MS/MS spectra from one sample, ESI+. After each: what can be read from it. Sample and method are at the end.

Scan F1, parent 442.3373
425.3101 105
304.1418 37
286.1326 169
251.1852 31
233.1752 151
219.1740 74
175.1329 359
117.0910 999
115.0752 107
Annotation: Likely PPG (7), CC(O)COC(C)COC(C)COC(C)COC(C)COC(C)COC(C)CO (C21H44O8, [M+NH4]+). Likely class: Organooxygen compounds. Confidence 0.75. Eluted at 8.7 min.
Ranked candidates for C21H44O8 [M+NH4]+: PPG (7), CC(O)COC(C)COC(C)COC(C)COC(C)COC(C)COC(C)CO, p=0.75; CC(O)COCC(C)OCC(C)OCC(C)OCC(C)OCC(C)OCC(C)O, p=0.04; other, p=0.21
Peaks: 425.3101 C21H45O8+ (NH3 lost); 233.1752 C12H25O4+; 219.1740 C15H23O+; 175.1329 C9H19O3+; 117.0910 C6H13O2+; 115.0752 C6H11O2+

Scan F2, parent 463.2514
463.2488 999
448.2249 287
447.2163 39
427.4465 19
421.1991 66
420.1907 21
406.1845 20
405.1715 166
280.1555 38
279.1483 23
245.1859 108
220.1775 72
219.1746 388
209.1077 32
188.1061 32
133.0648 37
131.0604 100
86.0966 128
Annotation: Fragments with one fitting formula: 131.0604 C8H7N2+, 86.0966 C5H12N+. No confident formula. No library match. Eluted at 8.7 min.

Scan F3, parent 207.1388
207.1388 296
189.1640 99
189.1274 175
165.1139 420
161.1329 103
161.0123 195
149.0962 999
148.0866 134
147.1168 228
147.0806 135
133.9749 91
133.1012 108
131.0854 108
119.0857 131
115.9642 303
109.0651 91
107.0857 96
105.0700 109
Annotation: Best ion formula, uncertain: C13H19O2+. Possibly formed in the source. Confidence 0.81. Eluted at 8.7 min.
Peaks: 207.1388 precursor; 189.1274 C13H17O+ (H2O lost); 161.1329 C12H17+ (CH2O2 lost); 149.0962 C10H13O+ (C3H6O lost); 147.1168 C11H15+ (C2H4O2 lost); 147.0806 C10H11O+ (C3H8O lost); 133.1012 C10H13+ (C3H6O2 lost); 131.0854 C10H11+ (C3H8O2 lost); 119.0857 C9H11+ (C4H8O2 lost); 109.0651 C7H9O+ (C6H10O lost); 107.0857 C8H11+; 105.0700 C8H9+

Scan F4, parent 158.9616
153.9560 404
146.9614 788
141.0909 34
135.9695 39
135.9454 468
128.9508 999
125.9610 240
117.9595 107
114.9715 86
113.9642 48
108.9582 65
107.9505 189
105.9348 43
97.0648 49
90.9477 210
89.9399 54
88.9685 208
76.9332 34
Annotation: Likely inorganic or metal-containing ion. Confidence 0.80. Eluted at 8.9 min.

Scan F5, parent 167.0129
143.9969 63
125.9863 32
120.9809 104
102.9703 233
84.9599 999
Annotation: Likely inorganic or metal-containing ion. Confidence 0.80. Eluted at 9.0 min.

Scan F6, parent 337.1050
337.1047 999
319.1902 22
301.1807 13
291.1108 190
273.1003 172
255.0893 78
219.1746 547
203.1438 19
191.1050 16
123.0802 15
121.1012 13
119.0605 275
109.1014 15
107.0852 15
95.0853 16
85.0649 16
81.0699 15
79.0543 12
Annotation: Best ion formula, uncertain: C18H18NaO5+. Another ion of the same compound would help confirm this. Eluted at 9.0 min.

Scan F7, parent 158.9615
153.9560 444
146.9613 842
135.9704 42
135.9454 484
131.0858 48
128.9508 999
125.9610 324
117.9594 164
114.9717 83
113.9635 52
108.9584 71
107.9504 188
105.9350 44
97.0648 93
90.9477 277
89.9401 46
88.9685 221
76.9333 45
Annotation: Likely inorganic or metal-containing ion. Confidence 0.80. Eluted at 9.1 min.

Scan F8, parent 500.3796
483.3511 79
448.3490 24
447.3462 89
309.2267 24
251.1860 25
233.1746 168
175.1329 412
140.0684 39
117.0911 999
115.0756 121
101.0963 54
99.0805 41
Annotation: Likely PPG (8), CC(O)COC(C)COC(C)COC(C)COC(C)COC(C)COC(C)COC(C)CO (C24H50O9, [M+NH4]+). Likely class: Organooxygen compounds. Confidence 0.77. Eluted at 9.1 min.
Ranked candidates for C24H50O9 [M+NH4]+: PPG (8), CC(O)COC(C)COC(C)COC(C)COC(C)COC(C)COC(C)COC(C)CO, p=0.77; OCCCOCCCOCCCOCCCOCCCOCCCOCCCOCCCO, p=0.05; CC(O)COC(C)COC(C)COC(C)COCC(C)OCC(C)OCC(C)OCC(C)O, p=0.04; other, p=0.14
Peaks: 483.3511 C24H51O9+ (NH3 lost); 233.1746 C12H25O4+; 175.1329 C9H19O3+; 117.0911 C6H13O2+; 115.0756 C6H11O2+; 101.0963 C6H13O+; 99.0805 C6H11O+

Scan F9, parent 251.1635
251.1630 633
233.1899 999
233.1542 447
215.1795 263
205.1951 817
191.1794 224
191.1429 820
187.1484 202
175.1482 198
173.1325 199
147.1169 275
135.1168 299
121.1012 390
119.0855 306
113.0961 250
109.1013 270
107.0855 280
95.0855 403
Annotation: Ion C15H23O3+, likely [M+H]+ of C15H22O3; structure open. Confidence 0.75. Eluted at 9.1 min.
Peaks: 251.1630 precursor; 233.1542 C15H21O2+ (H2O lost); 191.1429 C13H19O+ (C2H4O2 lost); 187.1484 C14H19+ (CH2O2 + H2O lost); 175.1482 C13H19+ (C2H4O3 lost); 173.1325 C13H17+ (C2H6O3 lost); 147.1169 C11H15+; 135.1168 C10H15+; 121.1012 C9H13+; 119.0855 C9H11+; 113.0961 C7H13O+; 109.1013 C8H13+; 107.0855 C8H11+; 95.0855 C7H11+

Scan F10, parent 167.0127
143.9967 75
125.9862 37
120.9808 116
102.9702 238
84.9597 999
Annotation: Likely inorganic or metal-containing ion. Confidence 0.80. Eluted at 9.4 min.

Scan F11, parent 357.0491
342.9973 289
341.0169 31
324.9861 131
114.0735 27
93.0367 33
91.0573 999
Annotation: Tentative formulas, best first: C12H13N4O7S+, score 0.17; C15H18ClN2O2S2+, score 0.10. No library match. Eluted at 9.5 min.

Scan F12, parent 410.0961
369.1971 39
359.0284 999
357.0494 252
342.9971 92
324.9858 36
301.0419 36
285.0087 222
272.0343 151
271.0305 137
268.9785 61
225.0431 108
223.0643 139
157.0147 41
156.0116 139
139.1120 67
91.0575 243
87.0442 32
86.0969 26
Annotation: Likely siloxane background ion. Confidence 0.95. Eluted at 9.5 min.

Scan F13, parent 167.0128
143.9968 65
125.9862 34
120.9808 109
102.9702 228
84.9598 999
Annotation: Reads as calcium adduct ion (CaC5H7N2O2+). Confidence 0.89. Eluted at 9.5 min.

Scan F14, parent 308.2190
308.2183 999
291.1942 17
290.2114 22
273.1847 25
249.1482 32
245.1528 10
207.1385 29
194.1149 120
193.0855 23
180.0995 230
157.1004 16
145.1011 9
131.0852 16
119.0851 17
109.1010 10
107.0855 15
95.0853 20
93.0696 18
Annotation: Best ion formula, uncertain: C16H31NNaO3+. Confidence 0.86. Eluted at 9.6 min.
Ranked candidates for C16H31NO3 [M+Na]+: Gly-C14:0, CCCCCCCCCCCCCC(=O)NCC(=O)O, p=0.10; other, p=0.90
Peaks: 308.2183 precursor; 291.1942 C16H28NaO3+ (NH3 lost); 207.1385 C13H19O2+; 194.1149 C9H17NNaO2+; 180.0995 C8H15NNaO2+; 157.1004 C12H13+; 145.1011 C11H13+; 131.0852 C10H11+; 119.0851 C9H11+; 109.1010 C8H13+; 107.0855 C8H11+; 95.0853 C7H11+; 93.0696 C7H9+

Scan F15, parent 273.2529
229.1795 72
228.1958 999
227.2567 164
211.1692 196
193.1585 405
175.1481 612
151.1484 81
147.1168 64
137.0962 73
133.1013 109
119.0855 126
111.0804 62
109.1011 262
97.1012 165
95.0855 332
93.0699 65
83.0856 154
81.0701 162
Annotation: Neutral losses: C2H7N to 228.1958. Fragments with one fitting formula: 97.1012 C7H13+, 83.0856 C6H11+. No confident formula. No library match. Eluted at 9.8 min.

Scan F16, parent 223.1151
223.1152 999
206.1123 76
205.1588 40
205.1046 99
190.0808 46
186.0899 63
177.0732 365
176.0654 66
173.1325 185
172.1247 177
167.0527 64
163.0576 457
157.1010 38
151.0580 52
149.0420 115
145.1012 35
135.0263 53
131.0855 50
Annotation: Ion C13H19OS+, likely [M+H]+ of C13H18OS; structure open. Confidence 0.77. Eluted at 9.8 min.
Peaks: 223.1152 precursor; 206.1123 C13H18S+•; 205.1046 C13H17S+ (H2O lost); 190.0808 C12H14S+•; 177.0732 C11H13S+ (C2H6O lost); 176.0654 C11H12S+•; 173.1325 C13H17+ (H2OS lost); 172.1247 C13H16+•; 167.0527 C9H11OS+ (C4H8 lost); 163.0576 C10H11S+ (C3H8O lost); 157.1010 C12H13+ (CH6OS lost); 151.0580 C9H11S+ (C4H8O lost); 149.0420 C9H9S+ (C4H10O lost); 145.1012 C11H13+ (C2H6OS lost); 135.0263 C8H7S+ (C5H12O lost); 131.0855 C10H11+ (C3H8OS lost)

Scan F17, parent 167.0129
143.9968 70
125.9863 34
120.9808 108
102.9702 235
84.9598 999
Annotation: Likely inorganic or metal-containing ion. Confidence 0.80. Eluted at 9.8 min.

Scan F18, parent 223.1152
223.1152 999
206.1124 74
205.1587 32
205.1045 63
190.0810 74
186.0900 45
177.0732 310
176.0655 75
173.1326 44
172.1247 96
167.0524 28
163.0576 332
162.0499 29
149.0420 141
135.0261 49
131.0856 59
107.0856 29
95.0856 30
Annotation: Ion C13H19OS+, likely [M+H]+ of C13H18OS; structure open. Confidence 0.77. Eluted at 9.9 min.
Peaks: 223.1152 precursor; 206.1124 C13H18S+•; 205.1045 C13H17S+ (H2O lost); 190.0810 C12H14S+•; 177.0732 C11H13S+ (C2H6O lost); 176.0655 C11H12S+•; 173.1326 C13H17+ (H2OS lost); 172.1247 C13H16+•; 167.0524 C9H11OS+ (C4H8 lost); 163.0576 C10H11S+ (C3H8O lost); 149.0420 C9H9S+ (C4H10O lost); 135.0261 C8H7S+ (C5H12O lost); 131.0856 C10H11+ (C3H8OS lost); 107.0856 C8H11+; 95.0856 C7H11+

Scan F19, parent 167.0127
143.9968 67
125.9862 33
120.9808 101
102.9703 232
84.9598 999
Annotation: Likely inorganic or metal-containing ion. Confidence 0.80. Eluted at 10.1 min.

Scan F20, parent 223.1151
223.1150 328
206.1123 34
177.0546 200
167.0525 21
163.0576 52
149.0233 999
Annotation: Ion formula C13H19OS+; adduct and structure open. This scan alone may not settle the call. Much of the strong signal is not assigned to this ion. Eluted at 10.2 min.

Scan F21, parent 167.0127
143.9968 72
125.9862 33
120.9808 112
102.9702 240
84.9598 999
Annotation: Likely inorganic or metal-containing ion. Confidence 0.80. Eluted at 10.2 min.

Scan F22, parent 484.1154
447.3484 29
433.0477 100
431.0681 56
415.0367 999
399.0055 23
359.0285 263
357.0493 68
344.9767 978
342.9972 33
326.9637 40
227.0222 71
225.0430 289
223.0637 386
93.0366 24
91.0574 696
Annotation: Likely siloxane background ion. Confidence 0.95. Eluted at 10.3 min.

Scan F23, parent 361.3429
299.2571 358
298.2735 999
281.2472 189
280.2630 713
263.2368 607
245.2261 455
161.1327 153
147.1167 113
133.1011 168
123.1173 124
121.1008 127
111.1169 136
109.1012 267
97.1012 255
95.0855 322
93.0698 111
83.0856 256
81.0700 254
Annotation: Fragments with one fitting formula: 161.1327 C12H17+, 147.1167 C11H15+, 133.1011 C10H13+, 123.1173 C9H15+, 121.1008 C9H13+, 111.1169 C8H15+, 109.1012 C8H13+, 97.1012 C7H13+, 95.0855 C7H11+, 93.0698 C7H9+, 83.0856 C6H11+, 81.0700 C6H9+. Tentative formulas, best first: C20H45N2O3+, score 0.11. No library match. Eluted at 10.4 min.

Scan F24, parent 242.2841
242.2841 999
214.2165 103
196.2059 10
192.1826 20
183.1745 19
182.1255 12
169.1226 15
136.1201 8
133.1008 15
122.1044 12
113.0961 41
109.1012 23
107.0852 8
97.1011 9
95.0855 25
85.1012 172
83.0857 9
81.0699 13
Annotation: Ion formula C16H36N+; adduct and structure open. Eluted at 10.4 min.

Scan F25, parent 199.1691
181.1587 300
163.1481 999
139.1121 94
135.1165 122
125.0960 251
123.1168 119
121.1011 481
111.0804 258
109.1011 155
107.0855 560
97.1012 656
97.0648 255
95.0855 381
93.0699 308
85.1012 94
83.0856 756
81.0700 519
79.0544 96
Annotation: Tentatively 5-Dodecanolide, CCCCCCCC1CCCC(=O)O1 (C12H22O2, [M+H]+). Confidence 0.69. Eluted at 10.5 min.
Ranked candidates for C12H22O2 [M+H]+: 5-Dodecanolide, CCCCCCCC1CCCC(=O)O1, p=0.69; gamma-Dodecalactone, CCCCCCCCC1CCC(=O)O1, p=0.05; 7-Hexyloxepan-2-one, CCCCCCC1CCCCC(=O)O1, p=0.05; other, p=0.21
Peaks: 181.1587 C12H21O+ (H2O lost); 163.1481 C12H19+ (2 H2O lost); 139.1121 C9H15O+ (C3H8O lost); 135.1165 C10H15+ (C2H8O2 lost); 125.0960 C8H13O+ (C4H10O lost); 123.1168 C9H15+ (C3H8O2 lost); 121.1011 C9H13+ (C3H10O2 lost); 111.0804 C7H11O+ (C5H12O lost); 109.1011 C8H13+ (C4H10O2 lost); 107.0855 C8H11+ (C4H12O2 lost); 97.1012 C7H13+; 97.0648 C6H9O+; 95.0855 C7H11+; 93.0699 C7H9+; 85.1012 C6H13+; 83.0856 C6H11+; 81.0700 C6H9+; 79.0544 C6H7+
